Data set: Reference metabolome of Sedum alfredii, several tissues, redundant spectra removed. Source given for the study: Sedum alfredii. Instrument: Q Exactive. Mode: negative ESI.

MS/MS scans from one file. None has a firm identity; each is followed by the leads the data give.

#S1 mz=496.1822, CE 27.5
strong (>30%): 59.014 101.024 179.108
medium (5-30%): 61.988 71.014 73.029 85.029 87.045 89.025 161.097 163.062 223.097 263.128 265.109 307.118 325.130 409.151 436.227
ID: Fragment formulas: 325.130 C16H21O7-, 179.108 C11H15O2-, 101.024 C4H5O3-, 73.029 C3H5O2-, 71.014 C3H3O2-, 59.014 C2H3O2-. Best ion formula, uncertain: C23H30NO11-.

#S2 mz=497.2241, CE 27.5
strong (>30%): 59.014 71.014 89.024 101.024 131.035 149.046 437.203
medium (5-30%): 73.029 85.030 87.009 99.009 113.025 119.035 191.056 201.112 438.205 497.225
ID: C21H37O13-; most likely C19H34O11 as [M+CH3COO]-. No structure assigned.

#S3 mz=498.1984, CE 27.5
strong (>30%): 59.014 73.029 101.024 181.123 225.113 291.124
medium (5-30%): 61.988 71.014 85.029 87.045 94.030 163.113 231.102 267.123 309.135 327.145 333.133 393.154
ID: Main product ions: 225.113 C12H17O4-, 181.123 C11H17O2-, 101.024 C4H5O3-. Best ion formula, uncertain: C23H32NO11-.

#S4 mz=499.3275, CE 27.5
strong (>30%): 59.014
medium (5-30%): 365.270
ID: Best ion formula, uncertain: C27H47O8-.

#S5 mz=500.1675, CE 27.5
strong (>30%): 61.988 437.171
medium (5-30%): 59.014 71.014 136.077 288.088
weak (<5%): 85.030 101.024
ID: Low-mass fragments fit 136.077 C8H10NO-, 71.014 C3H3O2-, 59.014 C2H3O2-. Formula: undetermined. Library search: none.

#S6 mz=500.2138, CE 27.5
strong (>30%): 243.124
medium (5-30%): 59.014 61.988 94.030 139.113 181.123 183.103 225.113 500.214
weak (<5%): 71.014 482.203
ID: Fragment formulas: 243.124 C12H19O5-, 183.103 C10H15O3-. Best ion formula, uncertain: C23H34NO11-.

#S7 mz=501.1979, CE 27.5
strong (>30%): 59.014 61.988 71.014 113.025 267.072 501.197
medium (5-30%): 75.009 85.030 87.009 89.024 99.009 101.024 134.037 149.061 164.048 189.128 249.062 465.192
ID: The ion is C23H33O12-.

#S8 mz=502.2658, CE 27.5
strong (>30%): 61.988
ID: Best ion formula, uncertain: C24H40NO10-.

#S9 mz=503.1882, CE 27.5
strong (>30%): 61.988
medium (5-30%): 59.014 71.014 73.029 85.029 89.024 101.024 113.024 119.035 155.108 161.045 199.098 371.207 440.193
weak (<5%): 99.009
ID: Formula candidates: C21H31N2O12- 0.86. Assuming C21H31N2O12-: assigned ions: 101.024 C4H5O3-, 71.014 C3H3O2-, 59.014 C2H3O2-. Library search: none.

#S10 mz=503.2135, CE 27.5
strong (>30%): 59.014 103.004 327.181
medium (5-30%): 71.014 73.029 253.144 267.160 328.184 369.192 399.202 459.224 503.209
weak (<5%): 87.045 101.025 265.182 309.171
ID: Best ion formula, uncertain: C23H35O12-.

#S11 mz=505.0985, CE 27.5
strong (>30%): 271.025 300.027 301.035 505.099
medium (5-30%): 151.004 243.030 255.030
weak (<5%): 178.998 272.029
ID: Tentatively Quercetin-3-O-glucosyl-6''-acetate, CC(=O)OCC1OC(Oc2c(-c3ccc(O)c(O)c3)oc3cc(O)cc(O)c3c2=O)C(O)C(O)C1O or a related isomer (C23H22O13, [M-H]-).

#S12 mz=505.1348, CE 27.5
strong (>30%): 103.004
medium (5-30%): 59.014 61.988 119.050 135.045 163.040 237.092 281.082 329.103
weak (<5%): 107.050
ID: Assigned ions: 135.045 C8H7O2-, 119.050 C8H7O-, 103.004 C3H3O4-, 59.014 C2H3O2-. Best ion formula, uncertain: C24H25O12-.

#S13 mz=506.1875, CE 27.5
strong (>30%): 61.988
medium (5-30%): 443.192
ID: Formula candidates: C25H34NO6P2- 0.28. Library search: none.

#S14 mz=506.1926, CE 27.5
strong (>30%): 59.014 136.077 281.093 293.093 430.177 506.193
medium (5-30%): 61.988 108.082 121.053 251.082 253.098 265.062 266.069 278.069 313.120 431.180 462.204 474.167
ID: Neutral losses: CH4O to 474.167. The ion is C27H28N3O7-.

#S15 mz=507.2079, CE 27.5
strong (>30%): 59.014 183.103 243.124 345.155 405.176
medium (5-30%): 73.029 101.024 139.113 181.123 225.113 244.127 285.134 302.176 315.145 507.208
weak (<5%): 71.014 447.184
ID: Neutral losses: C6H10O5 to 345.155, C12H20O10 to 183.103. Best ion formula, uncertain: C22H35O13-.

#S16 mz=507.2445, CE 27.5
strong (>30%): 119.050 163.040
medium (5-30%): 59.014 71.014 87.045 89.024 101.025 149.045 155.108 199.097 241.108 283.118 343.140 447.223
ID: Low-mass fragments fit 119.050 C8H7O-, 101.025 C4H5O3-, 89.024 C3H5O3-, 87.045 C4H7O2-, 71.014 C3H3O2-, 59.014 C2H3O2-. Formula: undetermined. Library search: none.

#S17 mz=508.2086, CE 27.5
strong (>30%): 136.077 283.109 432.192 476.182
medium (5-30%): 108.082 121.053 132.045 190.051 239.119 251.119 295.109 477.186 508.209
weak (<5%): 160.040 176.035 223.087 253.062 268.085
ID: Low-mass fragments fit 136.077 C8H10NO-, 132.045 C8H6NO-, 108.082 C7H10N-. Formula: undetermined. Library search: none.

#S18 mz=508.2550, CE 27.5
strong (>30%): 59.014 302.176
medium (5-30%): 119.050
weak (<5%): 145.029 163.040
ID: Best ion formula, uncertain: C26H38NO9-.

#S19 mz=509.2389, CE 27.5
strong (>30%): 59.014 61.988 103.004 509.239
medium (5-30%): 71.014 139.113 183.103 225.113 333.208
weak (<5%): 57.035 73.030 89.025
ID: Neutral losses: C6H8O6 to 333.208. Fragment formulas: 103.004 C3H3O4-, 71.014 C3H3O2-, 59.014 C2H3O2-. Best ion formula, uncertain: C26H37O10-.

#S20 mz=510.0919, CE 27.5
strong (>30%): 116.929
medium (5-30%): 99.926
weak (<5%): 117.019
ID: Likely inorganic or metal-containing ion.

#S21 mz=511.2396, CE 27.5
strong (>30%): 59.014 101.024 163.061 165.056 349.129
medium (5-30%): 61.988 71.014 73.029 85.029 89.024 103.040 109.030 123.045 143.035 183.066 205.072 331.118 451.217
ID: C22H39O13-; most likely C20H36O11 as [M+CH3COO]-. No structure assigned.

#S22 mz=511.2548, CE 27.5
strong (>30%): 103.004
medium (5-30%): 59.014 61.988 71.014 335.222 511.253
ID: Peaks explained: 103.004 C3H3O4-, 71.014 C3H3O2-, 59.014 C2H3O2-. Best ion formula, uncertain: C26H39O10-.

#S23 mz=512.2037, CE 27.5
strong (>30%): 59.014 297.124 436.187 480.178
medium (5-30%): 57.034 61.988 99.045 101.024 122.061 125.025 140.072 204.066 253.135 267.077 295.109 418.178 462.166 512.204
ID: Low-mass fragments fit 140.072 C7H10NO2-, 125.025 C6H5O3-, 122.061 C7H8NO-, 101.024 C4H5O3-, 99.045 C5H7O2-, 59.014 C2H3O2-, 57.034 C3H5O-. Formula: undetermined. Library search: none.

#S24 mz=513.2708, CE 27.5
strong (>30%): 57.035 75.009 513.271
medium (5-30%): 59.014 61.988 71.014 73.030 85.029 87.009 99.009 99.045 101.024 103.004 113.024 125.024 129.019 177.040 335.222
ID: Best ion formula, uncertain: C26H41O10-.

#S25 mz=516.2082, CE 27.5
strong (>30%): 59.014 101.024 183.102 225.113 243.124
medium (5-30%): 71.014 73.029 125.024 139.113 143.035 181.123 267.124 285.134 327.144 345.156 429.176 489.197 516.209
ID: Main product ions: 243.124 C12H19O5-, 183.102 C10H15O3-, 101.024 C4H5O3-. Best ion formula, uncertain: C23H34NO12-.
